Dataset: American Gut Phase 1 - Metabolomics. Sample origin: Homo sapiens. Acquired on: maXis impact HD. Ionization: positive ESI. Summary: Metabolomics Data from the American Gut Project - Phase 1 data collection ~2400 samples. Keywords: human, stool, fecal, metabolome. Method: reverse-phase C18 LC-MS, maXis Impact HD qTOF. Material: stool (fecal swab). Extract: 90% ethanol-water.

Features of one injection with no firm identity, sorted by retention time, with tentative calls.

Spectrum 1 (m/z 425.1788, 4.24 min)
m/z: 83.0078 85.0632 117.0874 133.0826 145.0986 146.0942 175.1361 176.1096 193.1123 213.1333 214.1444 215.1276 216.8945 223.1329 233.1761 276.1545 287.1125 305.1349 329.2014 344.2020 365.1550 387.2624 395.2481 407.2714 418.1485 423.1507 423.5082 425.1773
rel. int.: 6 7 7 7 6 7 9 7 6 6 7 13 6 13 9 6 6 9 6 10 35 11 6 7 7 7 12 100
Best ion formula, uncertain: C19H30NaO9+. A better scan would help confirm this.

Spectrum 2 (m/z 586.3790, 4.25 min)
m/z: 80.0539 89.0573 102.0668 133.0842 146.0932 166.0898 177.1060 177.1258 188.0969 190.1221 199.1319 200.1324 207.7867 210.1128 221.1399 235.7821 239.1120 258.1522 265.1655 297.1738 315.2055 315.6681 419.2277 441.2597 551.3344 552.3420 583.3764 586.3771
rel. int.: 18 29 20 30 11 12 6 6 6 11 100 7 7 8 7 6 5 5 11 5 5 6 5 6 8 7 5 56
Ion C27H56NO12+, likely [M+NH4]+ of C27H52O12; structure open. A better scan would help confirm this. (p = 0.70).
Peak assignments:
- 190.1221: C12H16NO+
- 199.1319: C11H19O3+
- 210.1128: C11H16NO3+
- 239.1120: C9H19O7+
- 265.1655: C12H25O6+
- 586.3771: C27H56NO12+ (precursor)

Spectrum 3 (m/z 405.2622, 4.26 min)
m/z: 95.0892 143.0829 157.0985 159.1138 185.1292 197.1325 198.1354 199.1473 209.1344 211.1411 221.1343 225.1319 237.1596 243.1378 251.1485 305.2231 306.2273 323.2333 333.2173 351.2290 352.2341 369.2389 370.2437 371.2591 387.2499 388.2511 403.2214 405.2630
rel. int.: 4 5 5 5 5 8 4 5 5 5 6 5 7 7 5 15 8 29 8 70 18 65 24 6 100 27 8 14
The ion is C24H37O5+. A better scan would help confirm this.

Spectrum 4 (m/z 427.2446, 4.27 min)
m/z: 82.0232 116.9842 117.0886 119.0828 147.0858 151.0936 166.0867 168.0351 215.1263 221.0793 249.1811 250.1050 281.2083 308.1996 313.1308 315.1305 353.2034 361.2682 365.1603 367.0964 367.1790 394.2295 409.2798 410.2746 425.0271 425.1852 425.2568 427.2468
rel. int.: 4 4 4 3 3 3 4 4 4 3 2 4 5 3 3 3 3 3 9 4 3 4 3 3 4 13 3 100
Best ion formula, uncertain: C24H36NaO5+. A better scan would help confirm this.

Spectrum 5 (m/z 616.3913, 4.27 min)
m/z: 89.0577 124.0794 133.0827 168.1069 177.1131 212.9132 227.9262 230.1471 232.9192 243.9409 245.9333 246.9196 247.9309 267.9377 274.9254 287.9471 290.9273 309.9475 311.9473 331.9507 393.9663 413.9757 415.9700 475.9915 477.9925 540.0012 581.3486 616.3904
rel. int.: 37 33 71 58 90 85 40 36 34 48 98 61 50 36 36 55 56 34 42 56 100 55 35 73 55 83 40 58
Best ion formula, uncertain: C28H58NO13+. A better scan would help confirm this. Some main peaks are unassigned, so the spectrum may be mixed.

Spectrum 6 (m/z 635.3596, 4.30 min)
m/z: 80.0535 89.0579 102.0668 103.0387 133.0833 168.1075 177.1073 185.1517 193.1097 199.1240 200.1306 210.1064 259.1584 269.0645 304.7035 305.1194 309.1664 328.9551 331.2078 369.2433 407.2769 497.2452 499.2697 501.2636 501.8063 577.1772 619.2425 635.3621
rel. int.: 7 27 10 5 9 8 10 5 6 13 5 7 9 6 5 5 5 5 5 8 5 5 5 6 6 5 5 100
Best ion formula, uncertain: C29H56NaO13+. This ion alone may not settle the call.

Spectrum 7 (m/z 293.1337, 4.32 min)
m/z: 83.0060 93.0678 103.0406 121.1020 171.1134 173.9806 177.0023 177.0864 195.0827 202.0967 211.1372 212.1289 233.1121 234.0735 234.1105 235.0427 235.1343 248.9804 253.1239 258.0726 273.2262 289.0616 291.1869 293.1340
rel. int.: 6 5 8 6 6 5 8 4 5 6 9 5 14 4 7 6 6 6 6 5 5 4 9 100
Best ion formula, uncertain: C14H22NaO5+. A better scan would help confirm this.

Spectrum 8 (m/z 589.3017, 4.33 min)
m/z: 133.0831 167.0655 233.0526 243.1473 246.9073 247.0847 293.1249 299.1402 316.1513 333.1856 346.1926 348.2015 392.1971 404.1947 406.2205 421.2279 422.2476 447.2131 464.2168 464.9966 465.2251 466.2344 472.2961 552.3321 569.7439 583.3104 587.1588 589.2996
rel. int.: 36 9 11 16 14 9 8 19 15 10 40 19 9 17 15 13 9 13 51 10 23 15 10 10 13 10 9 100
Ion C33H41N4O6+, likely [M+H]+ of C33H40N4O6; structure open. A better scan would help confirm this. (p = 0.75).
Chance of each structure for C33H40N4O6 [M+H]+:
- C=CC1=C(C)C(CC2=NC(=Cc3[nH]c(CC4NC(=O)C(C)=C4CC)c(C)c3CCC(=O)O)C(CCC(=O)O)=C2C)NC1=O, p=0.28
- CCC1=C(C)C(C=c2[nH]c(=Cc3[nH]c(CC4NC(=O)C(C)=C4CC)c(C)c3CCC(=O)O)c(CCC(=O)O)c2C)=NC1=O, p=0.03
- C=CC1=C(C)C(Cc2[nH]c(C=c3[nH]c(C=C4NC(=O)C(C)C4CC)c(C)c3=CCC(=O)O)c(CCC(=O)O)c2C)NC1=O, p=0.03
- not listed, p=0.66
Peak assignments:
- 167.0655: C4H11N2O5+
- 233.0526: C6H9N4O6+
- 243.1473: C15H19N2O+
- 247.0847: C16H11N2O+
- 293.1249: C13H17N4O4+
- 299.1402: C17H19N2O3+
- 316.1513: C13H22N3O6+
- 333.1856: C23H25O2+
- 392.1971: C23H26N3O3+
- 404.1947: C24H26N3O3+
- 406.2205: C22H32NO6+
- 421.2279: C29H29N2O+
- 422.2476: C30H32NO+
- 447.2131: C28H31O5+
- 464.2168: C26H30N3O5+
- 465.2251: C28H33O6+
- 472.2961: C30H38N3O2+
- 589.2996: C33H41N4O6+ (precursor)

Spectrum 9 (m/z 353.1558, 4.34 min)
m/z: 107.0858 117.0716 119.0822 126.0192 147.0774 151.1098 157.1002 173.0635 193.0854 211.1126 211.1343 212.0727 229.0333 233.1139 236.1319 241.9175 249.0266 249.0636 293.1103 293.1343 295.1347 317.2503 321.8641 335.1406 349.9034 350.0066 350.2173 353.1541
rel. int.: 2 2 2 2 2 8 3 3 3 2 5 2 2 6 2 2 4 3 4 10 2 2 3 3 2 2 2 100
Best ion formula, uncertain: C16H26NaO7+.

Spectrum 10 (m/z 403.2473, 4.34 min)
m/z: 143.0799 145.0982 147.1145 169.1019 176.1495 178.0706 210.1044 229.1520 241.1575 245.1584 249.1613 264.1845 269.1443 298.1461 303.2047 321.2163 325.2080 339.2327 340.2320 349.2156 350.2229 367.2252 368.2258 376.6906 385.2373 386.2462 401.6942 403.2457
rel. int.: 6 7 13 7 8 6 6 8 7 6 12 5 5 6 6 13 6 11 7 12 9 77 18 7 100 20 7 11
Tentatively Dehydrocholic acid, CC(CCC(=O)O)C1CCC2C3C(=O)CC4CC(=O)CCC4(C)C3CC(=O)C12C or a related isomer (C24H34O5, [M+H]+). (p = 0.69).
Chance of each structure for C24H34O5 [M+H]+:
- Dehydrocholic acid, CC(CCC(=O)O)C1CCC2C3C(=O)CC4CC(=O)CCC4(C)C3CC(=O)C12C, p=0.28
- CC(CCC(=O)O)C1CCC2C3CC(=O)C4CC(=O)CCC4(C)C3CC(=O)C12C, p=0.11
- not listed, p=0.61
Peak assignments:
- 169.1019: C13H13+
- 241.1575: C17H21O+
- 339.2327: C23H31O2+
- 349.2156: C24H29O2+
- 367.2252: C24H31O3+
- 385.2373: C24H33O4+
- 386.2462: C24H34O4+•
- 403.2457: C24H35O5+ (precursor)

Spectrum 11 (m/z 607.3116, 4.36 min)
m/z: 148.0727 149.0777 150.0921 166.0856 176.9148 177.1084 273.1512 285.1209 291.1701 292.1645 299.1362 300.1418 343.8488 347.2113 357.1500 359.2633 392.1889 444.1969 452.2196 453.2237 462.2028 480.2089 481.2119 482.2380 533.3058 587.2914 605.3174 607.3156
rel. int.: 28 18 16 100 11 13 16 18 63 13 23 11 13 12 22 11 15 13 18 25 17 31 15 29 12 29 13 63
Ion C33H43N4O7+, likely [M+H]+ of C33H42N4O7; structure open. Class: Tetrapyrroles and derivatives. A better scan would help confirm this. (p = 0.79).
Peak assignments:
- 166.0856: C9H12NO2+
- 273.1512: C20H19N+•
- 285.1209: C13H19NO6+•
- 291.1701: C16H23N2O3+
- 292.1645: C15H22N3O3+
- 347.2113: C23H27N2O+
- 357.1500: C24H21O3+
- 359.2633: C17H35N4O4+
- 444.1969: C31H26NO2+
- 453.2237: C27H33O6+
- 482.2380: C27H34N2O6+•
- 607.3156: C33H43N4O7+ (precursor)

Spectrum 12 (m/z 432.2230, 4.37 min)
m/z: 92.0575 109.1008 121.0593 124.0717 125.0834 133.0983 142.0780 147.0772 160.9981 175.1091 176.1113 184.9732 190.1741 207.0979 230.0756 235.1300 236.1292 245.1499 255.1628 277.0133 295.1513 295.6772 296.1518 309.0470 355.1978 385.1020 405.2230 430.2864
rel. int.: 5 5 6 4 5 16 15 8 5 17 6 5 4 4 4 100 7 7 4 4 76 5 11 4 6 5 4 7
Best ion formula, uncertain: C20H34NO9+. A better scan would help confirm this. Some main peaks are unassigned, so the spectrum may be mixed.

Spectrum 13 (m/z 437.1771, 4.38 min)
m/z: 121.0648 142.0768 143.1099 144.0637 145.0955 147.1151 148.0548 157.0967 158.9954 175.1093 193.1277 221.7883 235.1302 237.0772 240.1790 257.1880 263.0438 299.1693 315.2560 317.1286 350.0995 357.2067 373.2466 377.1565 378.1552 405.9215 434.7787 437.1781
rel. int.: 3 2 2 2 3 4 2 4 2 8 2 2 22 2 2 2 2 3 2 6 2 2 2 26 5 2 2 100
Best ion formula, uncertain: C20H30NaO9+. (p = 0.70).
Peak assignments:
- 121.0648: C8H9O+
- 175.1093: C10H16NaO+
- 235.1302: C12H20NaO3+
- 299.1693: C12H27O8+
- 377.1565: C18H26NaO7+
- 437.1781: C20H30NaO9+ (precursor)

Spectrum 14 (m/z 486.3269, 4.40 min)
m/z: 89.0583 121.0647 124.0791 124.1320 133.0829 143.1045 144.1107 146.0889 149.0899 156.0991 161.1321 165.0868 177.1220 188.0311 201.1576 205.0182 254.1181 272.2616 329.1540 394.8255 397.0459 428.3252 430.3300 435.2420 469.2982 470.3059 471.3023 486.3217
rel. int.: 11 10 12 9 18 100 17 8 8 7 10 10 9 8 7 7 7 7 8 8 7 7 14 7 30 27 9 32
The ion is C22H48NO10+. A better scan would help confirm this. Some main peaks are unassigned, so the spectrum may be mixed.

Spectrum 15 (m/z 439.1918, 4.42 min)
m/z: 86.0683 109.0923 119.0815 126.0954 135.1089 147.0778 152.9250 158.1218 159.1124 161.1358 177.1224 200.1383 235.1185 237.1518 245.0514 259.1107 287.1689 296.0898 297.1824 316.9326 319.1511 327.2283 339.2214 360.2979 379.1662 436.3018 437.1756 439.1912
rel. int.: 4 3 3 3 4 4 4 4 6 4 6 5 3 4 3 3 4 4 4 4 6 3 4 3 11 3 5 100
Best ion formula, uncertain: C20H32NaO9+. A better scan would help confirm this.

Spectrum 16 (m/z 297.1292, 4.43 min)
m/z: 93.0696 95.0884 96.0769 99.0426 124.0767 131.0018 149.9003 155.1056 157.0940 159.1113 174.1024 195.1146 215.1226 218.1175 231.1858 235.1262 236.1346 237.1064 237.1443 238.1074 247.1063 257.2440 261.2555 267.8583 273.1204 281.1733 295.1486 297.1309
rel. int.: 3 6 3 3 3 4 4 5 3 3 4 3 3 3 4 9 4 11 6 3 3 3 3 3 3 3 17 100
The ion is C13H22NaO6+. A better scan would help confirm this.

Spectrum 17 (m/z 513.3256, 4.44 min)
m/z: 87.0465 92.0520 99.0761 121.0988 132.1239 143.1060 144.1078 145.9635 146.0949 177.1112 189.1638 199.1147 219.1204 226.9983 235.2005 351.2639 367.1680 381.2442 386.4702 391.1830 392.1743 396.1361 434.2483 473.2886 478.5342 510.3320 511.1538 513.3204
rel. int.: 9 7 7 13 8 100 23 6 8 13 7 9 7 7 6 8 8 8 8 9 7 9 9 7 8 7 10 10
Best ion formula, uncertain: C24H49O11+. (p = 0.52).
Peak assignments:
- 143.1060: C8H15O2+
- 177.1112: C8H17O4+
- 189.1638: C14H21+
- 513.3204: C24H49O11+ (precursor)

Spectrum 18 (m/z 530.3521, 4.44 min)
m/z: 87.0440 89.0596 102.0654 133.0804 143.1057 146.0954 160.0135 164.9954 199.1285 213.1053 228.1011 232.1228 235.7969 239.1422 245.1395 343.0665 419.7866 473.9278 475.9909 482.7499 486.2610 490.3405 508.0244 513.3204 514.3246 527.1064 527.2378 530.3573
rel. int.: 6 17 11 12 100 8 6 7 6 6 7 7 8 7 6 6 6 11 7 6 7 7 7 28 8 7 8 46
[M+NH4]+ of C24H48O11; best candidate, uncertain: CCCCCC(=O)OCCOCCOCCOCCOCCOCCOCCOCCOCCO. A better scan would help confirm this. (p = 0.67).
Chance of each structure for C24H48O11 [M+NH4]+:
- CCCCCC(=O)OCCOCCOCCOCCOCCOCCOCCOCCOCCO, p=0.67
- not listed, p=0.33
Peak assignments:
- 87.0440: C4H7O2+
- 89.0596: C4H9O2+
- 143.1057: C8H15O2+
- 228.1011: C14H14NO2+
- 239.1422: C17H19O+
- 530.3573: C24H52NO11+ (precursor)

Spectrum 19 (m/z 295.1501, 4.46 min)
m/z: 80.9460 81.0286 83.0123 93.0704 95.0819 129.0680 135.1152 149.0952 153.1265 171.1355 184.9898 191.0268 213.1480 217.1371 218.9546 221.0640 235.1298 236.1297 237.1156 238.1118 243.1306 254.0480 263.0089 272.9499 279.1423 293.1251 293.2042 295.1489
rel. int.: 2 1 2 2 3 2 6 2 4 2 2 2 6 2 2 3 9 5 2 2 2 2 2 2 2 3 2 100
Best ion formula, uncertain: C14H24NaO5+. A better scan would help confirm this.
